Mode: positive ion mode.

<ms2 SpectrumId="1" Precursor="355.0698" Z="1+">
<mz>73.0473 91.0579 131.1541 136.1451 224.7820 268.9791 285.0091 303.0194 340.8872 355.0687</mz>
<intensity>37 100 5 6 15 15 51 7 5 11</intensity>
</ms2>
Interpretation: Likely siloxane background ion. Eluted at 4 s.

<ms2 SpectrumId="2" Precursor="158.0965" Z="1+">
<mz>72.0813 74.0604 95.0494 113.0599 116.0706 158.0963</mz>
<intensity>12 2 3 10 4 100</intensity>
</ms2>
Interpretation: Ion formula probably C11H12N+. Possibly formed in the source. Eluted at 15 s.

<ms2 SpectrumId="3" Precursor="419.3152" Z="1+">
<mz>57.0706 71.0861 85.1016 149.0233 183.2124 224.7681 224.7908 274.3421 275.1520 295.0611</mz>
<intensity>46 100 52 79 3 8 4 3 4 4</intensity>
<annotation>"C4H9+" "C5H11+" "C6H13+" "C8H5O3+" "" "" "" "" "" ""</annotation>
</ms2>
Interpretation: Likely formula C26H42O4 ([M+H]+, ion C26H43O4+). Class: Benzene and substituted derivatives. Eluted at 18 s.
Structure candidates for C26H42O4 [M+H]+, most likely first: Diisononyl phthalate, CC(C)CCCCCCOC(=O)c1ccccc1C(=O)OCCCCCCC(C)C: 0.30; Bis(3,5,5-trimethylhexyl) phthalate, CC(CCOC(=O)c1ccccc1C(=O)OCCC(C)CC(C)(C)C)CC(C)(C)C: 0.05; bis(2,4-dimethylheptyl) benzene-1,2-dicarboxylate, CCCC(C)CC(C)COC(=O)c1ccccc1C(=O)OCC(C)CC(C)CCC: 0.03; none of these: 0.62

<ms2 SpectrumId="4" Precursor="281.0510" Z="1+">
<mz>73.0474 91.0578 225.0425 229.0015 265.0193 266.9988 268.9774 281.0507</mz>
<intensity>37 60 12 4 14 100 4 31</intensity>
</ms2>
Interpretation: Likely siloxane background ion. Eluted at 28 s.

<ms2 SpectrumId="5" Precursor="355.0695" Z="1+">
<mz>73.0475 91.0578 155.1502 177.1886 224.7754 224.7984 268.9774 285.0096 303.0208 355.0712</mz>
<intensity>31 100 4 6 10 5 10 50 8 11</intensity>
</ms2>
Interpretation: Likely siloxane background ion. Eluted at 31 s.

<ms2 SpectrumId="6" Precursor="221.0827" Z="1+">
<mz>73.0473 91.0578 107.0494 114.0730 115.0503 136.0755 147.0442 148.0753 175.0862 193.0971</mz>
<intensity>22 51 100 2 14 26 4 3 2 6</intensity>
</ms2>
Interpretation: Low-mass fragments fit 107.0494 C7H7O+. Eluted at 31 s.

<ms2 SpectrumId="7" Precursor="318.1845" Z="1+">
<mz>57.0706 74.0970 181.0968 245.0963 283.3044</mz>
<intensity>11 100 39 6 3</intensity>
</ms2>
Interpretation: Formula candidates: C14H28N3O3S+ (score 0.64, explains 78%). If right, neutral C14H27N3O3S, [M+H]+. Under C14H28N3O3S+: fragment formulas: 245.0963 C10H17N2O3S+, 181.0968 C9H13N2O2+, 74.0970 C4H12N+, 57.0706 C4H9+. Eluted at 33 s.

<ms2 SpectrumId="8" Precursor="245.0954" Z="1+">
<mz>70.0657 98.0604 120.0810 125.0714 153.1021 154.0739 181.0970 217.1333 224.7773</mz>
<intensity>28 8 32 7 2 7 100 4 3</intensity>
<annotation>"C4H8N+" "C5H8NO+" "C8H10N+" "C6H9N2O+" "" "" "C9H13N2O2+" "" ""</annotation>
</ms2>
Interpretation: Tentatively Cyclo(L-Pro-OMet), C[S+]([O-])CCC1NC(=O)C2CCCN2C1=O or a related isomer (C10H16N2O3S, [M+H]+). Eluted at 33 s.
Structure candidates for C10H16N2O3S [M+H]+, most likely first: Cyclo(L-Pro-OMet), C[S+]([O-])CCC1NC(=O)C2CCCN2C1=O: 0.56; none of these: 0.44

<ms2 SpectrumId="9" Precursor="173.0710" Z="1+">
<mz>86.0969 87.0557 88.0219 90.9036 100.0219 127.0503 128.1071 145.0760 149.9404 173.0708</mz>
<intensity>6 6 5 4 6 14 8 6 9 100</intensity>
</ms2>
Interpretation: Ion formula probably C10H9N2O+. The call may need more than this one scan. Eluted at 34 s.

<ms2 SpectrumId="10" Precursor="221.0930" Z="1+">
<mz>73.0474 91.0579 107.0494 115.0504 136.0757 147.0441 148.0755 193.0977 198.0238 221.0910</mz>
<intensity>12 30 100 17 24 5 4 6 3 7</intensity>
<annotation>"" "" "C7H7O+" "C4H7N2O2+" "C8H10NO+" "C9H7O2+" "" "C10H13N2O2+" "" "precursor"</annotation>
</ms2>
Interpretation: [M+H]+ of C11H12N2O3; probably O=C1CNC(=O)C(Cc2ccc(O)cc2)N1 or a near isomer. Class: Carboxylic acids and derivatives. Eluted at 34 s.
Structure candidates for C11H12N2O3 [M+H]+, most likely first: O=C1CNC(=O)C(Cc2ccc(O)cc2)N1: 0.71; 5-[(4-hydroxyphenyl)methyl]-1,3-diazinane-2,4-dione, O=C1NCC(Cc2ccc(O)cc2)C(=O)N1: 0.03; none of these: 0.26

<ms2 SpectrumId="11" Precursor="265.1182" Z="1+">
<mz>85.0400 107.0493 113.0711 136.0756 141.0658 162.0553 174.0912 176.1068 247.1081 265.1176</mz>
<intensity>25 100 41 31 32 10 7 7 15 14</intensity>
<annotation>"C3H5N2O+" "C7H7O+" "C5H9N2O+" "C8H10NO+" "C6H9N2O2+" "C9H8NO2+" "C11H12NO+" "C11H14NO+" "C13H15N2O3+" "precursor"</annotation>
</ms2>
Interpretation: Tentatively CC(O)C1NC(=O)C(Cc2ccc(O)cc2)NC1=O or a related isomer (C13H16N2O4, [M+H]+). Class: Carboxylic acids and derivatives. Eluted at 34 s.
Structure candidates for C13H16N2O4 [M+H]+, most likely first: CC(O)C1NC(=O)C(Cc2ccc(O)cc2)NC1=O: 0.60; O=C1NC(Cc2ccc(O)cc2)C(=O)NC1CCO (in silico): 0.04; none of these: 0.36

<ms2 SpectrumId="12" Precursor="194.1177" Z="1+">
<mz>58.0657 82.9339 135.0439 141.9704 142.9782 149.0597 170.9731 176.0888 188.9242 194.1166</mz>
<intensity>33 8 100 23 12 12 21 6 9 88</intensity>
<annotation>"C3H8N+" "" "C8H7O2+" "" "" "C9H9O2+" "" "" "" "precursor"</annotation>
</ms2>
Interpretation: Likely formula C11H15NO2 ([M+H]+, ion C11H16NO2+). A better scan would help confirm this. Eluted at 35 s.

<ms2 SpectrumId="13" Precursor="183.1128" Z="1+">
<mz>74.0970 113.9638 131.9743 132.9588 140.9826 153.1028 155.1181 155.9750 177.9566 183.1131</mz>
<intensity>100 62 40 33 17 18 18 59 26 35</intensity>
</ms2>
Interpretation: Ion formula probably C9H15N2O2+. Much of the strong signal is not assigned to this ion. Eluted at 35 s.

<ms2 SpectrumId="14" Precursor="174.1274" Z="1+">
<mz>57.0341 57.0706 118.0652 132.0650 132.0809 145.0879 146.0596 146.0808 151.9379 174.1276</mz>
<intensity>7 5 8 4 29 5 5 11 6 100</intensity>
<annotation>"" "C4H9+" "C8H8N+" "" "C9H10N+" "C10H11N+•" "" "" "" "precursor"</annotation>
</ms2>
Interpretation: Tentatively 2,2,4-Trimethyl-1,2-dihydroquinoline, CC1=CC(C)(C)Nc2ccccc21 (C12H15N, [M+H]+). A better scan would help confirm this. Eluted at 36 s.
Structure candidates for C12H15N [M+H]+, most likely first: 2,2,4-Trimethyl-1,2-dihydroquinoline, CC1=CC(C)(C)Nc2ccccc21: 0.60; 3-(2-methylpropyl)-1H-indole, CC(C)Cc1c[nH]c2ccccc12: 0.04; none of these: 0.36

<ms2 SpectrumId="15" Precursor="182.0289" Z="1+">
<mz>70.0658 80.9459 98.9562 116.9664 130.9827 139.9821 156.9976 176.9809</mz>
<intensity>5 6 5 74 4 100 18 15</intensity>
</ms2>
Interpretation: Likely inorganic or metal-containing ion. Eluted at 36 s.

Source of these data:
Sample origin: Bacillus subtilis
MS platform: Q Exactive HF
Preparation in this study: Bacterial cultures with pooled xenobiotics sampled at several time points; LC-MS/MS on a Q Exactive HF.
Study design: Bacillus subtilis and Escherichia coli cultures were exposed to a pool of four xenobiotics (sulfamethoxazole, sulfadimethoxine, cyproconazole, asulam) to look for biotransformation products. Samples were taken over a time course, with a control run at each time point.
Time: time point 6
Method: Q Exactive HF
Treatment: control (no xenobiotics)
Data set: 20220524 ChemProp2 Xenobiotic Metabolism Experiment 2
